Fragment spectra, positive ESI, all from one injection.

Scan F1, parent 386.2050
369.183  100 <C19H30O5P+ (NH3 lost)>
313.120  99 <C15H22O5P+ (C4H11N lost)>
257.059  13 <C11H14O5P+>
386.208  12 <C19H33NO5P+ (precursor)>
83.050  8 <C5H7O+>
175.015  5 <C6H8O4P+>
227.045  3
ID: Best ion formula, uncertain: C19H33NO5P+. It comes off at 51 s.

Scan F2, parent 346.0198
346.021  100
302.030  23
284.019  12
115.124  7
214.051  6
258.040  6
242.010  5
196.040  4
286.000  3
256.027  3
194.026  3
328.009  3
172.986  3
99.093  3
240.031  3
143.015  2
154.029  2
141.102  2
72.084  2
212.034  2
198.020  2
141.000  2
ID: Likely metal adduct ion. It comes off at 33 s.

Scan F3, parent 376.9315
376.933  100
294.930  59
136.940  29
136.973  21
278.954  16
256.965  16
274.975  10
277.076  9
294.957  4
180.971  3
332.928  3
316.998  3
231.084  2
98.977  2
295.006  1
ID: Likely inorganic or metal-containing ion. It comes off at 30 s.

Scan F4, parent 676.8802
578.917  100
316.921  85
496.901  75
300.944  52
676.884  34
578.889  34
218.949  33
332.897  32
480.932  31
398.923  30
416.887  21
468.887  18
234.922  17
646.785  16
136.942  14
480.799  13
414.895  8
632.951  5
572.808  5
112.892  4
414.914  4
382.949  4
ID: Likely inorganic or metal-containing ion. This scan alone may not settle the call. It comes off at 29 s.

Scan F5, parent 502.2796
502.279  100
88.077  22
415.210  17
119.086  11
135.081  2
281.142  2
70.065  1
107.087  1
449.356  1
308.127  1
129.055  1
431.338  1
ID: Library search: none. Candidate ion formulas, none certain: C28H40NO7+, score 0.48. Fragments with one fitting formula: 119.086 C9H11+, 88.077 C4H10NO+. It comes off at 41 s.

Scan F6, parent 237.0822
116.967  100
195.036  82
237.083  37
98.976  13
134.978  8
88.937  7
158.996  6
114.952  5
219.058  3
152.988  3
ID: Reads as calcium adduct ion (CaC8H21O3S+). It comes off at 63 s.

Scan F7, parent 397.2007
119.085  100 <C9H11+>
397.198  89 <C24H29O5+ (precursor)>
176.130  33
177.139  18
163.123  14
120.077  14
314.212  11
150.029  10
179.111  9
149.024  9 <C8H5O3+>
133.093  9
263.125  9
115.061  6
195.124  5 <C8H19O5+>
380.264  5
134.096  4
133.065  4 <C9H9O+>
91.056  4
175.126  4
95.049  3
251.149  3
135.077  3
ID: Composition C24H29O5+; not identified further. This scan alone may not settle the call. It comes off at 40 s.

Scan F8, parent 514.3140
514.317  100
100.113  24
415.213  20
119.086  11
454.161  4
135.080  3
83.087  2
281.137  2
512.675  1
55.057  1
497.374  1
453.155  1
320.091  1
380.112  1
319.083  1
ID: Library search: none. Candidate ion formulas, none certain: C30H44NO6+, score 0.42. Fragments with one fitting formula: 119.086 C9H11+, 100.113 C6H14N+. It comes off at 49 s.

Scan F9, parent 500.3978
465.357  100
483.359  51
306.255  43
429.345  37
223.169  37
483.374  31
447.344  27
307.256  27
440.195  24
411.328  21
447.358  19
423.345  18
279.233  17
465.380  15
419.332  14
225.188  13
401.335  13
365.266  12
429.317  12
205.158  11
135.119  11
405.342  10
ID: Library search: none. No formula scored well. Precursor loses NH3 to 483.374. It comes off at 54 s.

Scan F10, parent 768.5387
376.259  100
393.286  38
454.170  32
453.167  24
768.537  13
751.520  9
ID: Best ion formula, uncertain: C42H70N7O6+. Another ion of the same compound would help confirm this. It comes off at 38 s.

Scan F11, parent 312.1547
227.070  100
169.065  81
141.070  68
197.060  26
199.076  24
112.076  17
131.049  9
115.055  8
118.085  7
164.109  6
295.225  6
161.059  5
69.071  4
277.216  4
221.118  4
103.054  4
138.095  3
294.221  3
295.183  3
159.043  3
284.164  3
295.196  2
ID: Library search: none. Candidate ion formulas, none certain: C14H22N3O5+, score 0.38. Fragments with one fitting formula: 141.070 C11H9+, 118.085 C5H12NO2+, 115.055 C9H7+. It comes off at 46 s.

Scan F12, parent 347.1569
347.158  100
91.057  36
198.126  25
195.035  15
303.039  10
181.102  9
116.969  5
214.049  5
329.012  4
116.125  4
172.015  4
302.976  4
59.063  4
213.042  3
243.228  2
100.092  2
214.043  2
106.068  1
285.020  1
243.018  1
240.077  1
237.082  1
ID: Composition C22H23N2S+; not identified further. This scan alone may not settle the call. It comes off at 61 s.

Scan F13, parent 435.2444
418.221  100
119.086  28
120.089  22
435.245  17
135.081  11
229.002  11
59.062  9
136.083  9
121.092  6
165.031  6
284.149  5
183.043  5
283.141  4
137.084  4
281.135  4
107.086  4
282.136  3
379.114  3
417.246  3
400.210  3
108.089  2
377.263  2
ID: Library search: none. Candidate ion formulas, none certain: C21H36N2NaO6+, score 0.25. Precursor loses NH3 to 418.221. Fragments with one fitting formula: 119.086 C9H11+. It comes off at 41 s.

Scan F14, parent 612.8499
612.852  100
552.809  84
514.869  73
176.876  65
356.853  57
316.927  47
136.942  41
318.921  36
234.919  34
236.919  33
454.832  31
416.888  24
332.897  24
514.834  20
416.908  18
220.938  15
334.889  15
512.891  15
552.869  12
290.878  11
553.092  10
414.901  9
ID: Likely inorganic or metal-containing ion. It comes off at 29 s.

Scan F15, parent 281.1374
281.137  100 <C15H21O5+ (precursor)>
135.081  96 <C9H11O+>
107.085  47 <C8H11+>
147.068  19
91.053  19
83.052  17
69.036  14
119.084  13
160.998  10
119.060  8
150.028  7
85.028  6 <C4H5O2+>
158.992  6
129.056  6 <C6H9O3+>
151.029  6
57.037  5
98.975  5
99.048  5
147.041  4
237.211  4
91.036  3
193.070  3
ID: Composition C15H21O5+; not identified further. This scan alone may not settle the call. It comes off at 40 s.

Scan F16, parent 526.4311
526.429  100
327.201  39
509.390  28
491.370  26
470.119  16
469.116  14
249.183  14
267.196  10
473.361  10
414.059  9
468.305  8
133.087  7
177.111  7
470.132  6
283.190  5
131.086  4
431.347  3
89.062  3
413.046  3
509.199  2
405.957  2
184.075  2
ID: Composition C27H60NO8+; not identified further. This scan alone may not settle the call. It comes off at 62 s.

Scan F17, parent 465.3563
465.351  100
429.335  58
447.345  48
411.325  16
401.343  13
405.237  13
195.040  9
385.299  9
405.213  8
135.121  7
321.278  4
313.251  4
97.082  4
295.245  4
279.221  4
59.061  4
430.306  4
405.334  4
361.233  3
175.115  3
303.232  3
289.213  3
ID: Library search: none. No formula scored well. Precursor loses 2 H2O to 429.335, 3 H2O to 411.325, CH2O2 + H2O to 401.343. Fragments with one fitting formula: 59.061 C2H7N2+. It comes off at 53 s.

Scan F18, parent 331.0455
331.046  100 <C16H11O8+ (precursor)>
287.054  47 <C15H11O6+ (CO2 lost)>
270.947  34
269.044  34 <C15H9O5+ (CH2O3 lost)>
225.054  24 <C14H9O3+>
207.044  20
181.065  12 <C13H9O+>
251.034  10
243.068  7
179.054  6
232.994  5
183.045  5 <C12H7O2+>
153.034  4
137.042  4
56.967  4
124.007  4
296.238  3
163.025  3
182.012  3
109.989  3
197.058  3
128.003  3
ID: Best ion formula, uncertain: C16H11O8+. This scan alone may not settle the call. It comes off at 30 s.

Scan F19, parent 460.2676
460.270  100 <C26H38NO6+ (precursor)>
415.211  69 <C24H31O6+ (C2H7N lost)>
119.085  46 <C9H11+>
135.081  13 <C9H11O+>
281.138  7 <C15H21O5+>
107.086  2
147.065  2
397.197  2
443.194  2
295.118  2
129.057  2
443.213  1
ID: Best ion formula, uncertain: C26H38NO6+. It comes off at 41 s.

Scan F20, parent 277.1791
277.180  100 <C17H25O3+ (precursor)>
221.117  73 <C13H17O3+ (C4H8 lost)>
165.055  19 <C9H9O3+>
137.060  15 <C8H9O2+>
193.122  9 <C12H17O2+ (C5H8O lost)>
175.114  5
57.073  4
125.060  3 <C7H9O2+>
179.108  3
151.111  2
133.101  2
98.977  2
161.097  2
147.121  2
95.051  2
ID: Ion C17H25O3+, likely [M+H]+ of C17H24O3; structure open. It comes off at 50 s.

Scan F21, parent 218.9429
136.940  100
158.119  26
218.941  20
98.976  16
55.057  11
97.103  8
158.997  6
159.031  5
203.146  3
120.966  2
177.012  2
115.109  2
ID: Likely inorganic or metal-containing ion. It comes off at 30 s.

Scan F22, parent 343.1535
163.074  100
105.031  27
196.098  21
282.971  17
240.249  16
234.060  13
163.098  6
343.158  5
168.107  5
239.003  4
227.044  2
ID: [M+H]+ of C20H22O5; best candidate, uncertain: Di(propylene glycol) dibenzoate, CC(COCC(C)OC(=O)c1ccccc1)OC(=O)c1ccccc1. It comes off at 63 s.

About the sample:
Source: Homo sapiens
Study design: Fasted plasma from bipolar disorder patients and healthy controls was profiled by lipidomics after a 7-day diet journaling period. The aim is to find differences in lipid concentrations between bipolar and control subjects while correcting for diet, age, gender and medication.
Method: positive mode QTOF
Material: fasted plasma
Clinical group: bipolar disorder (type I)
Title: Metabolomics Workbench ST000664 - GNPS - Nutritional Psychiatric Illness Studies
